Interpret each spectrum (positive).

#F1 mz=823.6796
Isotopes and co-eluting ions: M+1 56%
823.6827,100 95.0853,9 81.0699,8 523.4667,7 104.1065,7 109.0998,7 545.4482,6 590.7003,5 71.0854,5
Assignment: Ion formula probably C51H92NaO6+. Retention time: 17.8 min. Collision energy 32.
Peaks:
  71.0854 = C5H11+
  81.0699 = C6H9+
  95.0853 = C7H11+
  823.6827 = precursor

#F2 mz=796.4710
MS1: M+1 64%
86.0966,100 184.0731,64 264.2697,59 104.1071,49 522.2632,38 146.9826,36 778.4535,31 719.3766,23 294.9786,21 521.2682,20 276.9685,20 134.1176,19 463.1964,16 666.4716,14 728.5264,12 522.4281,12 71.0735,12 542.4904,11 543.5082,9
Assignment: Fragments with one fitting formula: 134.1176 C6H16NO2+, 104.1071 C5H14NO+, 86.0966 C5H12N+. Retention time: 17.9 min. Collision energy 32.

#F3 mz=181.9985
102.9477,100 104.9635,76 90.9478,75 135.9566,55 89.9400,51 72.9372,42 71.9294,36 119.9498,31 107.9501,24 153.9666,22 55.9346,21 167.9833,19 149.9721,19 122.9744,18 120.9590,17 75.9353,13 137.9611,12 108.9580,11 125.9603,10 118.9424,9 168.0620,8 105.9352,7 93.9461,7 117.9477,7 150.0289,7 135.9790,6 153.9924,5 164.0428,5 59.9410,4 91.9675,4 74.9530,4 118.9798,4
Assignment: Reads as inorganic or metal-containing ion. (p = 0.80) The spectrum may be mixed. Retention time: 18.0 min. Collision energy 32.

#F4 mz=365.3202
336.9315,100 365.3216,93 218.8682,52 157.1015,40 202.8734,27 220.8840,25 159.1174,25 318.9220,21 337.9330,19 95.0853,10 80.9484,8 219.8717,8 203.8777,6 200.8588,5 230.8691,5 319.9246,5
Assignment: Ion formula probably C27H41+. The call may need more than this one scan. Some main peaks are unassigned, so the spectrum may be mixed. The spectrum may be mixed. Retention time: 18.2 min. Collision energy 32.

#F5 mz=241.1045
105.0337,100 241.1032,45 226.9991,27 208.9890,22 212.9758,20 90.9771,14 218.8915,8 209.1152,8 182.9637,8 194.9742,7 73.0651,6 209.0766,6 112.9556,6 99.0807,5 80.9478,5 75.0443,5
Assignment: Fragments with one fitting formula: 99.0807 C6H11O+, 73.0651 C4H9O+. The spectrum may be mixed. Retention time: 18.2 min. Collision energy 32.

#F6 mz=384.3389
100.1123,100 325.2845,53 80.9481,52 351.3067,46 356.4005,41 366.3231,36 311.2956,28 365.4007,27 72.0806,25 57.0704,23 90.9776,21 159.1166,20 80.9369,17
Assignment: Fragments with one fitting formula: 159.1166 C12H15+, 100.1123 C6H14N+, 72.0806 C4H10N+, 57.0704 C4H9+. Retention time: 18.2 min. Collision energy 32.

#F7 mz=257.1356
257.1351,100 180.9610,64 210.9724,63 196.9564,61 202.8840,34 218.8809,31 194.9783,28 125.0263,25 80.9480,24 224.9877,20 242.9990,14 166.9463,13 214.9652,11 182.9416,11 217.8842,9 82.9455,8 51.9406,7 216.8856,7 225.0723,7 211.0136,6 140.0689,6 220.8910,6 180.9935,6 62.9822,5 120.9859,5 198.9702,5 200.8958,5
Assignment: Reads as inorganic or metal-containing ion. (p = 0.80) The spectrum may be mixed. Retention time: 18.2 min. Collision energy 32.

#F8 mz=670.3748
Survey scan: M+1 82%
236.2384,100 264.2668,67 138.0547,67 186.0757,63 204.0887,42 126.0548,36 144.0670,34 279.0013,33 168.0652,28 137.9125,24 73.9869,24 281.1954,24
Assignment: Fragments with one fitting formula: 168.0652 C8H10NO3+, 138.0547 C7H8NO2+, 126.0548 C6H8NO2+. Retention time: 18.2 min. Collision energy 32.

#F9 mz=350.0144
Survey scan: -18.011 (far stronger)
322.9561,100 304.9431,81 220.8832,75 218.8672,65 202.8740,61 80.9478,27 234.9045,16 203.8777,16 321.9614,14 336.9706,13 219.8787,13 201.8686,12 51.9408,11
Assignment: Reads as inorganic or metal-containing ion. (p = 0.80). Retention time: 18.2 min. Collision energy 32.

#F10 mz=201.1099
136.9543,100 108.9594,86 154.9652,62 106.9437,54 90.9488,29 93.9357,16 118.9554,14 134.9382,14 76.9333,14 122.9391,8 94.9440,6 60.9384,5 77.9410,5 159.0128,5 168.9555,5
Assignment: Reads as inorganic or metal-containing ion. (p = 0.80) The spectrum may be mixed. Retention time: 18.3 min. Collision energy 32.

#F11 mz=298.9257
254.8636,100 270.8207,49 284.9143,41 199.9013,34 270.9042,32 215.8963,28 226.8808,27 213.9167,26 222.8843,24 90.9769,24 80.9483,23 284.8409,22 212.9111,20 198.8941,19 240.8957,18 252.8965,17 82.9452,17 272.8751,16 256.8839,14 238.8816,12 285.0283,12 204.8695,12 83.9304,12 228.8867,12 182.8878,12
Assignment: Reads as inorganic or metal-containing ion. (p = 0.80) The spectrum may be mixed. Retention time: 18.3 min. Collision energy 32.

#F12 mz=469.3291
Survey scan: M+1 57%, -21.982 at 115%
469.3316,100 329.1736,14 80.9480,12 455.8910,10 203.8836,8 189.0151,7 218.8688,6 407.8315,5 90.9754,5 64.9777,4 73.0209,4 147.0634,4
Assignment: Ion formula probably C28H46NaO4+. Retention time: 18.3 min. Collision energy 32.

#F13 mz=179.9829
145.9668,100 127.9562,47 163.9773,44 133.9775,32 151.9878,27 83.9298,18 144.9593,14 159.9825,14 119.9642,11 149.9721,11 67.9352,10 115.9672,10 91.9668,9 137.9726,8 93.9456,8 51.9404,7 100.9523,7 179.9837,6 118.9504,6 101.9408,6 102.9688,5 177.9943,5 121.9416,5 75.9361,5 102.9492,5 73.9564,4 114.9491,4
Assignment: Reads as inorganic or metal-containing ion. (p = 0.80) The spectrum may be mixed. Retention time: 18.3 min. Collision energy 32.

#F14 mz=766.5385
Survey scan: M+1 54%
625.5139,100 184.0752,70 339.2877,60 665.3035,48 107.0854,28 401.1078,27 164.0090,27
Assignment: Ion formula C43H77NO8P+; adduct and structure open. Retention time: 18.3 min. Collision energy 32.

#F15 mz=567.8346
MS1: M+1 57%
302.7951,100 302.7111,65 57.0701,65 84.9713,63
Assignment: Reads as inorganic or metal-containing ion. (p = 0.65). Retention time: 18.4 min. Collision energy 32.

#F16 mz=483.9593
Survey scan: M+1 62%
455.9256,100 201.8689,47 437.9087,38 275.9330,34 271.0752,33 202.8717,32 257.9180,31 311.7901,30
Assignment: Reads as inorganic or metal-containing ion. (p = 0.65). Retention time: 18.4 min. Collision energy 32.

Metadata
Species: Homo sapiens
Instrument: Thermo Q Exactive HF-X Orbitrap
Material: seminal plasma
Birth outcome: Not-live birth
Clinical group: low semen quality
This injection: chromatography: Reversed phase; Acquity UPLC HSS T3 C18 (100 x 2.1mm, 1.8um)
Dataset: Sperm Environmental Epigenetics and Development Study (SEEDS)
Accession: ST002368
